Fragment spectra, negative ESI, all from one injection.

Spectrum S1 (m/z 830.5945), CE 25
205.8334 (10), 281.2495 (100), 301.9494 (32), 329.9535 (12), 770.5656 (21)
Probably PC 36:2, C44H84NO8P, as [M+HCOO]-. Elutes at 16.9 min.

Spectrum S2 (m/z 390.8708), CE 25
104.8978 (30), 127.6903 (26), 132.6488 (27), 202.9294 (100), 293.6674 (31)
Likely inorganic or metal-containing ion. A better scan would help confirm this. Elutes at 16.9 min.

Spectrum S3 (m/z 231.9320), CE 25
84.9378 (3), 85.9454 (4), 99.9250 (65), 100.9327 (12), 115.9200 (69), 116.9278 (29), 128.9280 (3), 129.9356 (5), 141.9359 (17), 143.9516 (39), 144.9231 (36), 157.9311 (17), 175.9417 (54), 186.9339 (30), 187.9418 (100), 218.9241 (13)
Likely inorganic or metal-containing ion. Elutes at 16.9 min.

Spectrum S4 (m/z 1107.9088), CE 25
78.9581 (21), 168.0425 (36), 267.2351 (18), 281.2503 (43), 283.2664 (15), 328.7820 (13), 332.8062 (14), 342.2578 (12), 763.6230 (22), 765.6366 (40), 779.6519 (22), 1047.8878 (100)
Losses from the precursor: C2H4O2 to 1047.8878. Peaks explained: 1047.8878 C63H120N2O7P-, 281.2503 C18H33O2-. Tentative composition C65H124N2O9P-. Elutes at 16.9 min.

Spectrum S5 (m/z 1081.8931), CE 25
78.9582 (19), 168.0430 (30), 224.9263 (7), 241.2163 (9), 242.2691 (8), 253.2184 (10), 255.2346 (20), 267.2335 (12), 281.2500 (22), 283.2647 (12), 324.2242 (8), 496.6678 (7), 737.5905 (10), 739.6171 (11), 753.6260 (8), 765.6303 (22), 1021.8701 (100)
Losses from the precursor: C2H4O2 to 1021.8701. Main product ions: 1021.8701 C61H118N2O7P-, 765.6303 C45H86N2O5P-, 281.2500 C18H33O2-, 168.0430 C4H11NO4P-. Ion C63H122N2O9P-, likely [M+HCOO]- of C62H121N2O7P; structure open. Elutes at 16.9 min.
Possible structures for C62H121N2O7P [M+HCOO]- (probability): CCCCCCCCC=CCCCCCCCCCCCCCC(=O)NC(COP(=O)([O-])OCC[N+](C)(C)C)C(C=CCCCCCCCCCCCC)OC(=O)CCCCCCCCCCCCCCC: 0.17; not listed: 0.83

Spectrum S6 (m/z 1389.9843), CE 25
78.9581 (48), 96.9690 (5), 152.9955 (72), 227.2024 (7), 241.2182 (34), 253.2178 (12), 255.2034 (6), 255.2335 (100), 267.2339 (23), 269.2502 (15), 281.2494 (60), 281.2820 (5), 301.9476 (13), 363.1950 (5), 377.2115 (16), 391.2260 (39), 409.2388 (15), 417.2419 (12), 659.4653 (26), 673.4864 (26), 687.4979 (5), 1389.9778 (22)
A weak lead: CL 67:2, C76H144O17P2, [M-H]-. Elutes at 16.9 min.

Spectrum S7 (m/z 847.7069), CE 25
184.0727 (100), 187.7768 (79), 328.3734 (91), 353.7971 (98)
Tentative composition C52H95O8-. A better scan would help confirm this. Much of the strong signal is not assigned to this ion. Elutes at 16.9 min.

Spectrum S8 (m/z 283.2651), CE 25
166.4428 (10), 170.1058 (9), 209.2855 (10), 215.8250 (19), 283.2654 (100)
Tentative composition C18H35O2-. A better scan would help confirm this. Elutes at 17.0 min.

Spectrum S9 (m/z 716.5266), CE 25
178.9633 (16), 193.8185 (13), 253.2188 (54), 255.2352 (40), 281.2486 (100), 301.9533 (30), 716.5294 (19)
Ion C39H75NO8P-, likely [M-H]- of C39H76NO8P; structure open. Elutes at 17.0 min.

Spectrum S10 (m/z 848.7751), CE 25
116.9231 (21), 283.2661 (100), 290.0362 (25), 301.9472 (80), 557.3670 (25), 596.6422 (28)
Tentative composition C53H102NO6-. A better scan would help confirm this. Elutes at 17.0 min.

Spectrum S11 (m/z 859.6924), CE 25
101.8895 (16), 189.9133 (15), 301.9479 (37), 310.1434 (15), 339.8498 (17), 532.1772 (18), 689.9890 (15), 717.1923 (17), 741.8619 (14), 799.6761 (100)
Ion formula C48H96N2O8P-; adduct and structure open. A better scan would help confirm this. Much of the strong signal is not assigned to this ion. Elutes at 17.0 min.

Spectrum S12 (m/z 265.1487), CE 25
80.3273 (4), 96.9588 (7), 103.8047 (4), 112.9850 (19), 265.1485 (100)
Ion formula C12H25O4S-; adduct and structure open. Elutes at 17.0 min.

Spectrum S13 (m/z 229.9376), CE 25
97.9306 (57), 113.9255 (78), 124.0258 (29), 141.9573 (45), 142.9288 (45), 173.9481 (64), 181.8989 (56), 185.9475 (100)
Likely inorganic or metal-containing ion. Elutes at 17.1 min.

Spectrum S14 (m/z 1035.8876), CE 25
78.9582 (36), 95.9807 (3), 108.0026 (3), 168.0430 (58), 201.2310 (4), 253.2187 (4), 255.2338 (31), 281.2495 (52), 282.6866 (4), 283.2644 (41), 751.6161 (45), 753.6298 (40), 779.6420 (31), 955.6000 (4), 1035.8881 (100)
Tentative composition C62H120N2O7P-. This ion alone may not settle the call. Elutes at 17.1 min.

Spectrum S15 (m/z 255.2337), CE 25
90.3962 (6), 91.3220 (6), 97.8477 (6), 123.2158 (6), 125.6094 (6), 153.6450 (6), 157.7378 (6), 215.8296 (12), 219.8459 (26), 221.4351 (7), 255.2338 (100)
Ion formula C16H31O2-; adduct and structure open. A better scan would help confirm this. Elutes at 17.1 min.

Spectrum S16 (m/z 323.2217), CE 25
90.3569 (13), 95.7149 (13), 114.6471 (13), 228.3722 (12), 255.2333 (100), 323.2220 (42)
Tentative composition C17H32NaO4-. This ion alone may not settle the call. Elutes at 17.1 min.

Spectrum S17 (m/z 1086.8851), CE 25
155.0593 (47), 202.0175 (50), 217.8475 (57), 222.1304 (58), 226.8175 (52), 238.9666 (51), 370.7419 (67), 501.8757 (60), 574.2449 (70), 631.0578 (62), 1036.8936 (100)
Tentative composition C70H117O8-. What was isolated is the M+1 isotope of that ion. Elutes at 17.1 min.

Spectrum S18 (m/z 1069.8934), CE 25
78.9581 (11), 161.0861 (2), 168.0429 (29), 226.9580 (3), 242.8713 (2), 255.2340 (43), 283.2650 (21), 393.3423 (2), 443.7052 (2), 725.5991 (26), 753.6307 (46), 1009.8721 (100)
Losses from the precursor: C2H4O2 to 1009.8721. Tentative composition C62H122N2O9P-. Elutes at 17.1 min.
Possible structures for C61H122N2O7P [M+HCOO]- (probability): CCCCCCCCCCCCCC=CC(OC(=O)CCCCCCCCCCCCCCC)C(COP(=O)(O)OCC[N+](C)(C)C)NC(=O)CCCCCCCCCCCCCCCCCCCCC: 0.07; CCCCCCCCCCCC=CC(OC(=O)CCCCCCCCCCCCCCC)C(COP(=O)(O)OCC[N+](C)(C)C)NC(=O)CCCCCCCCCCCCCCCCCCCCCCC: 0.05; not listed: 0.88

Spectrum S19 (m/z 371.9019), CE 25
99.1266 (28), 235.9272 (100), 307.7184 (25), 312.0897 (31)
Likely inorganic or metal-containing ion. A better scan would help confirm this. Elutes at 17.1 min.

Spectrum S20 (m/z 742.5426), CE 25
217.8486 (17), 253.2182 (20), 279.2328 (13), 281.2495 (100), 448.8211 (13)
Ion C41H77NO8P-, likely [M-H]- of C41H78NO8P; structure open. Class: Glycerophospholipids. Elutes at 17.1 min.

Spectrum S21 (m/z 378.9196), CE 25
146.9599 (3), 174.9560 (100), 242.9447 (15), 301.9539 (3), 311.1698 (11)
Likely inorganic or metal-containing ion. Elutes at 17.2 min.

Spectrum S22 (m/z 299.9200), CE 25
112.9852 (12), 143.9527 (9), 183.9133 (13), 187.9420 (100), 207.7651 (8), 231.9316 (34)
Likely inorganic or metal-containing ion. Elutes at 17.2 min.

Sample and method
Sample origin: Homo sapiens
Instrument: ABI Sciex 6600 TripleTOF
Study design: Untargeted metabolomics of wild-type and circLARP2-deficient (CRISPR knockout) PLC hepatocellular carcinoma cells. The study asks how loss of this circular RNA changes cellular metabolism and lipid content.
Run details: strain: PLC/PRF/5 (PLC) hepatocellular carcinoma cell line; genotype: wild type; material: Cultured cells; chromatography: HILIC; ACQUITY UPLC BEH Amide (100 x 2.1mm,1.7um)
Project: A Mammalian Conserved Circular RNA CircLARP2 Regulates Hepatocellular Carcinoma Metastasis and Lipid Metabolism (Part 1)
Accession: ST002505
